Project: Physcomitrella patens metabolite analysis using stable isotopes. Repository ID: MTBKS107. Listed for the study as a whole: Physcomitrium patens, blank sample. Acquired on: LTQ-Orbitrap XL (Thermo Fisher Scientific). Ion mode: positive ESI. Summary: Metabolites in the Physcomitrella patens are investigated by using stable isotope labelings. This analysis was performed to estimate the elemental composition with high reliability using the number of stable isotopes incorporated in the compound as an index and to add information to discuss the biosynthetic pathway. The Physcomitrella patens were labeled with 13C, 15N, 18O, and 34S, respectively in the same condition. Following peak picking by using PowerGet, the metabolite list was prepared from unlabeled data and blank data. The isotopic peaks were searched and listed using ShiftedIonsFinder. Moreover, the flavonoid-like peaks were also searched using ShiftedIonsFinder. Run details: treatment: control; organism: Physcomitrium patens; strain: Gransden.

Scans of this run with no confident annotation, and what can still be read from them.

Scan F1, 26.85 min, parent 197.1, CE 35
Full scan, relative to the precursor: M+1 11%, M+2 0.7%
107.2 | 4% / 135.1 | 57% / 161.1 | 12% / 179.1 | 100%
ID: Tentative composition C11H17O3+. The call may need more than this one scan.

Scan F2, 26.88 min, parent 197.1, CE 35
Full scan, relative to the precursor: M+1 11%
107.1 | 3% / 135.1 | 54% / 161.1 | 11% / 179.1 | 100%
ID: Tentative composition C11H17O3+. The call may need more than this one scan.

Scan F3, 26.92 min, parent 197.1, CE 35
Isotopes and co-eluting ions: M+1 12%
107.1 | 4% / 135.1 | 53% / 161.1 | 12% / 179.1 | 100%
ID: Tentative composition C11H17O3+. The call may need more than this one scan.

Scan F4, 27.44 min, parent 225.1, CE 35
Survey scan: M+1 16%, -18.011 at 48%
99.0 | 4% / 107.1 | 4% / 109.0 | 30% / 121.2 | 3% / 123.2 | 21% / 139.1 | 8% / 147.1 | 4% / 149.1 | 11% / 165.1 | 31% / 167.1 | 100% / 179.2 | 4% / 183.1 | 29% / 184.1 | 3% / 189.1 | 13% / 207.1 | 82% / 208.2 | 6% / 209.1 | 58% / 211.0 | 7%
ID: Tentative composition C13H21O3+. The call may need more than this one scan.

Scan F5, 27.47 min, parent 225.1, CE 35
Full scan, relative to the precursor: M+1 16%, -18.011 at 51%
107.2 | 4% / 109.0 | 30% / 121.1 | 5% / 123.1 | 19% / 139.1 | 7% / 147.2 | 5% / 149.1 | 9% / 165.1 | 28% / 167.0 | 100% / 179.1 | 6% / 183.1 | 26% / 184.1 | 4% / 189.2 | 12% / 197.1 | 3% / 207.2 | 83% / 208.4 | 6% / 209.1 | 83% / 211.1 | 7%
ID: Tentative composition C13H21O3+. The call may need more than this one scan.

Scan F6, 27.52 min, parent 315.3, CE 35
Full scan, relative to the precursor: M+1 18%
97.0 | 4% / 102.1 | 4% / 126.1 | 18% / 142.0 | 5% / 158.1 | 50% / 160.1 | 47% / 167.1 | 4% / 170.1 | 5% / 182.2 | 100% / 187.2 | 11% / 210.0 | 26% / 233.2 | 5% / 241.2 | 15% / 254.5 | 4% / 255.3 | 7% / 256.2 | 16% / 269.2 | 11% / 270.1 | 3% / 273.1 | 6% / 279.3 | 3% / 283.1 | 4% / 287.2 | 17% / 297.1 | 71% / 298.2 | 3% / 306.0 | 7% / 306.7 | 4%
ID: Tentative composition C17H35N2O3+. The call may need more than this one scan.

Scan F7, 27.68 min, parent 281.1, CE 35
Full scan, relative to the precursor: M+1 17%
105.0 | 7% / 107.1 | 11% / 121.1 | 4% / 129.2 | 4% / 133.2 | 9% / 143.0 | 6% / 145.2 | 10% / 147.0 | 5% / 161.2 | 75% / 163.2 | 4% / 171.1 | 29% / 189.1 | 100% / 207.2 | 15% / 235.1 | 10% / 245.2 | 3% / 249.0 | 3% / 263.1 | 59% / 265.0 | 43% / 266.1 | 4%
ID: Tentative composition C15H21O5+. The call may need more than this one scan.

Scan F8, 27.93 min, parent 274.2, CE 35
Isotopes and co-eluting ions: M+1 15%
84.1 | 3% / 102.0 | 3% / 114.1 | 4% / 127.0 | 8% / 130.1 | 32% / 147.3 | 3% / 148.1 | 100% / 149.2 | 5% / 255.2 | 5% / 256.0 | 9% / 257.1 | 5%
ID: Tentative composition C13H24NO5+. The call may need more than this one scan.

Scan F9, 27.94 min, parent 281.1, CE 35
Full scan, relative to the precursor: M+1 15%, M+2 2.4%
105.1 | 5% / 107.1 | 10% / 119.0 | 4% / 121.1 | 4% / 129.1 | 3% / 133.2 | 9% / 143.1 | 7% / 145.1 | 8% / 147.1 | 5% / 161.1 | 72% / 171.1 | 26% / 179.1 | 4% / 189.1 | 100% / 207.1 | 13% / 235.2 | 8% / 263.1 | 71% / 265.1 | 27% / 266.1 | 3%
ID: Tentative composition C15H21O5+. The call may need more than this one scan.

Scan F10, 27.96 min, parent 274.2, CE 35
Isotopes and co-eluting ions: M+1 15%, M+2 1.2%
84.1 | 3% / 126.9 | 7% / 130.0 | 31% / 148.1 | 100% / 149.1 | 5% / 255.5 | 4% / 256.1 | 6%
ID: Tentative composition C13H24NO5+. The call may need more than this one scan.

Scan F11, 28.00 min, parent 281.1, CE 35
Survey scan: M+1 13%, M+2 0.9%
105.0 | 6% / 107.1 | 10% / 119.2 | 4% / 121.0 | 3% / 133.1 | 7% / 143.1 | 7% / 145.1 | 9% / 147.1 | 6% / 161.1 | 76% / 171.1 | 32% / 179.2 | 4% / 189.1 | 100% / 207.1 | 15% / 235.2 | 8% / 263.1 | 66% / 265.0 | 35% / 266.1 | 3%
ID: Tentative composition C15H21O5+. The call may need more than this one scan.

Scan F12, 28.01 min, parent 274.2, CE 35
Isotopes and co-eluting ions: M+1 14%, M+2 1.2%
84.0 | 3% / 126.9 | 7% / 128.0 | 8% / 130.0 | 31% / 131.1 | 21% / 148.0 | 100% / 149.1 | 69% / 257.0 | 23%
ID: Tentative composition C13H24NO5+. The call may need more than this one scan.

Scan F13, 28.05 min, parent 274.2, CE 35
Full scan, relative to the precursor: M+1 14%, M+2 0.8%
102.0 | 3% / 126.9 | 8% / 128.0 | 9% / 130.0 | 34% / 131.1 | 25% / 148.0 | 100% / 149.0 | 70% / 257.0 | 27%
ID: Tentative composition C13H24NO5+. The call may need more than this one scan. Estimated probability 0.65.

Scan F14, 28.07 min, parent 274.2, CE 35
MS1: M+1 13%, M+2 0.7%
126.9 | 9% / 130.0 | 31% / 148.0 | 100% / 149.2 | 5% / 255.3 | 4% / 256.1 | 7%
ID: Tentative composition C13H24NO5+. The call may need more than this one scan. Estimated probability 0.55.

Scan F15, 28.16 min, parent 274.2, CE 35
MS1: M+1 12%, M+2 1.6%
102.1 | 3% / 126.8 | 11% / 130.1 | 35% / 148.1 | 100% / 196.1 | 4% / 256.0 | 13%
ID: Tentative composition C13H24NO5+. The call may need more than this one scan. Estimated probability 0.58.
